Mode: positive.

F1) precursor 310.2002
310.1995 642 precursor
304.9407 72
286.9320 712
268.9215 173
258.9367 141
149.0954 73 C10H13O+
136.0756 92 C8H10NO+
129.1018 56
124.0752 84 C7H10NO+
121.1012 119 C9H13+
120.0809 115 C8H10N+
117.0542 55 C5H9O3+
116.0704 89 C5H10NO2+
115.0747 58 C6H11O2+
110.0711 75
107.0855 280 C8H11+
93.0700 94 C7H9+
89.0597 147
86.0965 262 C5H12N+
85.0285 999 C4H5O2+
84.0808 257 C5H10N+
83.0602 68
79.0545 95 C6H7+
73.0287 74 C3H5O2+
72.0810 152 C4H10N+
70.0654 443 C4H8N+
69.0699 64 C5H9+
60.0811 169 C3H10N+
Which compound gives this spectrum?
Likely formula C17H27NO4 ([M+H]+, ion C17H28NO4+). Class: Fatty Acyls. (p = 0.77). tR 175 s.

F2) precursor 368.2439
368.2486 490
351.1905 59
312.1162 729
309.1640 100
308.1598 288
263.1611 94
262.1548 409 C16H22O3+•
254.1244 203
225.0862 74
201.1234 145
195.0763 107
177.1124 81
167.0815 97
133.0860 466
130.0859 117 C6H12NO2+
129.1021 60
124.0757 59 C7H10NO+
120.0805 60 C8H10N+
116.0708 80 C5H10NO2+
113.0597 455 C6H9O2+
110.0713 66
89.0597 999
87.0441 114 C4H7O2+
86.0964 257 C5H12N+
84.0809 236 C5H10N+
72.0811 85 C4H10N+
70.0654 366 C4H8N+
69.0702 55 C5H9+
Best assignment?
Best ion formula, uncertain: C20H34NO5+. (p = 0.68). tR 177 s.

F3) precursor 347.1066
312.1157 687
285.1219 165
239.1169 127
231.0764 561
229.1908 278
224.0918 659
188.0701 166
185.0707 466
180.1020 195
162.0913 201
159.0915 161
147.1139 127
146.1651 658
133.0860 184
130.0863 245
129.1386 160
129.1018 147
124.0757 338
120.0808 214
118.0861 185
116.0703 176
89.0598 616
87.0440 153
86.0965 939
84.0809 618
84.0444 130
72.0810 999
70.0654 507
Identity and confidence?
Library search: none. No formula scored well. Small ions: 159.0915 C10H11N2+, 146.1651 C7H20N3+, 130.0863 C6H12NO2+, 129.1386 C7H17N2+, 124.0757 C7H10NO+, 120.0808 C8H10N+, 118.0861 C5H12NO2+, 116.0703 C5H10NO2+, 89.0598 C4H9O2+, 87.0440 C4H7O2+, 86.0965 C5H12N+, 84.0809 C5H10N+, 84.0444 C4H6NO+, 72.0810 C4H10N+, 70.0654 C4H8N+. tR 177 s.

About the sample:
Organism: Homo sapiens
Mass spectrometer: Q Exactive
Study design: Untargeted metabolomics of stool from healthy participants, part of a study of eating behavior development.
Clinical group: healthy
Method: C18 RP-UHPLC, Q Exactive, positive mode
Extract: ethanol-water (9:1)
Material: stool
Dataset: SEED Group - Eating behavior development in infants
